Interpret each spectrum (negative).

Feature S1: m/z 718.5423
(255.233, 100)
Unknown. It comes off at 20.2 min. Energy setting: 30.

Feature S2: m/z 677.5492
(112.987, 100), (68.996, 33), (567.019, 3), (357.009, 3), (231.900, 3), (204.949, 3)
Reads as inorganic or metal-containing ion. Confidence 0.65. It comes off at 22.2 min. Energy setting: 30.

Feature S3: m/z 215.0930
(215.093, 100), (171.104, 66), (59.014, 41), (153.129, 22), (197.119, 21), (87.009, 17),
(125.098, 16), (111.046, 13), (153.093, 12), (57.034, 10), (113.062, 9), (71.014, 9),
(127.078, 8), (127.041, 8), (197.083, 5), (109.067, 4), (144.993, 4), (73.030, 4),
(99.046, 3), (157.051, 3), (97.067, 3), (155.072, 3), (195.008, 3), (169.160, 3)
Best ion formula, uncertain: C10H15O5-. Confidence 0.84. The spectrum may be mixed. It comes off at 22.1 min. Energy setting: 30.
Peaks: 57.034 = C3H5O- | 59.014 = C2H3O2- | 71.014 = C3H3O2- | 73.030 = C3H5O2- | 87.009 = C3H3O3- | 97.067 = C6H9O- | 109.067 = C7H9O- | 111.046 = C6H7O2- | 113.062 = C6H9O2- | 125.098 = C8H13O- (C2H2O4 lost) | 127.078 = C7H11O2- (C3H4O3 lost) | 153.093 = C9H13O2- (CH2O3 lost) | 155.072 = C8H11O3- (C2H4O2 lost) | 157.051 = C7H9O4- (C3H6O lost) | 171.104 = C9H15O3- (CO2 lost) | 197.083 = C10H13O4- (H2O lost) | 215.093 = precursor

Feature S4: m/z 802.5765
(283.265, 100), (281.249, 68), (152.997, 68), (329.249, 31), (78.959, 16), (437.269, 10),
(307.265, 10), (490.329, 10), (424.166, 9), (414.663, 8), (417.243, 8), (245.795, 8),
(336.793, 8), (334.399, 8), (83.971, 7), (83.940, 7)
Best ion formula, uncertain: C47H81NO7P-. This spectrum alone may not be enough to confirm it. Confidence 0.72. It comes off at 21.1 min. Energy setting: 30.
Peaks: 78.959 = O3P- | 152.997 = C3H6O5P- | 281.249 = C18H33O2- | 283.265 = C18H35O2- | 307.265 = C20H35O2- | 329.249 = C22H33O2- | 490.329 = C25H49NO6P-

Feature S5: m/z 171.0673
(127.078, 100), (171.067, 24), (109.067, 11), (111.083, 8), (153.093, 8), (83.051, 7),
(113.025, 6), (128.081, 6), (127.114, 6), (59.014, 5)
Ion C8H11O4-, likely [M-H]- of C8H12O4; structure open. Confidence 0.78. It comes off at 21.6 min. Energy setting: 30.
Peaks: 59.014 = C2H3O2- | 83.051 = C5H7O- (C3H4O3 lost) | 109.067 = C7H9O- (CH2O3 lost) | 113.025 = C5H5O3- (C3H6O lost) | 127.078 = C7H11O2- (CO2 lost) | 171.067 = precursor

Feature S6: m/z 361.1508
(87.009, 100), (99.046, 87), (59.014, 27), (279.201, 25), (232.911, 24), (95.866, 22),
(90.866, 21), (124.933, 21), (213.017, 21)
Best ion formula, uncertain: C16H25O9-. Confidence 0.67. It comes off at 22.4 min. Energy setting: 30.
Peaks: 59.014 = C2H3O2- | 87.009 = C3H3O3- | 99.046 = C5H7O2-

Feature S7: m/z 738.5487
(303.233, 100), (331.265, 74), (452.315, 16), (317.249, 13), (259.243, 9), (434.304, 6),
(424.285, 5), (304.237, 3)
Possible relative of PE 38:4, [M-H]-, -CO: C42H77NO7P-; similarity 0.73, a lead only. It comes off at 20.2 min. Energy setting: 30.

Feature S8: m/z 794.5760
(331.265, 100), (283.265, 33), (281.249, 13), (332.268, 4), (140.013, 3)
A weak lead: PE 40:4, C45H82NO8P, [M-H]-. Confidence 0.51. It comes off at 21.4 min. Energy setting: 30.
Peaks: 281.249 = C18H33O2- | 283.265 = C18H35O2- | 331.265 = C22H35O2-

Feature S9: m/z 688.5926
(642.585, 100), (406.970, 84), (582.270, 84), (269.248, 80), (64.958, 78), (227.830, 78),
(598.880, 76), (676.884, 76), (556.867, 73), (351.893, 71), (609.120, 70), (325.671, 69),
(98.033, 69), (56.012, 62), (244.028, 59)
Reads as inorganic or metal-containing ion. Confidence 0.65. It comes off at 21.7 min. Energy setting: 30.

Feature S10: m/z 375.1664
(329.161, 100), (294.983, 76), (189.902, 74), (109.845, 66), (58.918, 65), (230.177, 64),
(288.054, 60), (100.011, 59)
Best ion formula, uncertain: C17H27O9-. Some main peaks are unassigned, so the spectrum may be mixed. It comes off at 22.0 min. Energy setting: 30.

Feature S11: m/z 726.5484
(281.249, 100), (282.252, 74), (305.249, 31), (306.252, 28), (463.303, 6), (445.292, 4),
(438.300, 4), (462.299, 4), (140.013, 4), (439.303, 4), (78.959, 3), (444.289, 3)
Likely the lipid PE O-36:3 (C41H78NO7P, [M-H]-). Confidence 0.88. It comes off at 21.2 min. Energy setting: 30.
Peaks: 281.249 = C18H33O2- | 305.249 = C20H33O2-

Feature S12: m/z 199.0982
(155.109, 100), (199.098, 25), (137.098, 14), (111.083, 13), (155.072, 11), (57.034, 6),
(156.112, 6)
Best ion formula, uncertain: C10H15O4-. This ion alone may not settle the call. Confidence 0.82. It comes off at 22.7 min. Energy setting: 30.
Peaks: 57.034 = C3H5O- | 111.083 = C7H11O- (C3H4O3 lost) | 137.098 = C9H13O- (CH2O3 lost) | 155.072 = C8H11O3- (C2H4O lost) | 155.109 = C9H15O2- (CO2 lost) | 199.098 = precursor

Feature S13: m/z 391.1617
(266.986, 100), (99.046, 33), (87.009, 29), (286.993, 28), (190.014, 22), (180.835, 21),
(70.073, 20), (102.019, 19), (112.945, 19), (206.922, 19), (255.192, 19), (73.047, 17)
Small ions: 102.019 C3H4NO3-, 87.009 C3H3O3-. It comes off at 22.2 min. Energy setting: 30.

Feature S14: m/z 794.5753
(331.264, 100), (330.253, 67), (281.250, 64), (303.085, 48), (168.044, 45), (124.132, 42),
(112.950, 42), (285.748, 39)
Best ion formula, uncertain: C45H81NO8P-. A better scan would help confirm this. It comes off at 22.0 min. Energy setting: 30.

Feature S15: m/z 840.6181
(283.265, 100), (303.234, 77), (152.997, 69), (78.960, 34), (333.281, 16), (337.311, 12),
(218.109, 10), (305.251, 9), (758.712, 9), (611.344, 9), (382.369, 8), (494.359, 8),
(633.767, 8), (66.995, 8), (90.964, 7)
A weak lead: PC O-38:4, C46H86NO7P, [M+HCOO]-. Confidence 0.54. The spectrum may be mixed. It comes off at 21.4 min. Energy setting: 30.
Peaks: 78.960 = O3P- | 152.997 = C3H6O5P- | 283.265 = C18H35O2- | 303.234 = C20H31O2- | 333.281 = C22H37O2- | 337.311 = C22H41O2- | 382.369 = C24H48NO2-

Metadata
Sample origin: Homo sapiens
Acquired on: Thermo Q Exactive Orbitrap
Preparation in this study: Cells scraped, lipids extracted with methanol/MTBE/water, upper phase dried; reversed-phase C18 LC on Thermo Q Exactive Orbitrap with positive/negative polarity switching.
This injection: extract: methanol/MTBE/water lipid extraction (upper MTBE phase); material: pancreatic cancer cells; strain: MiaPaCa-2; chromatography: Reversed phase; Cadenza CD-C18 HPLC column (3.0 μm) 2.0 mm i.d. x 150 mm length (Imtakt, CD025)
Title: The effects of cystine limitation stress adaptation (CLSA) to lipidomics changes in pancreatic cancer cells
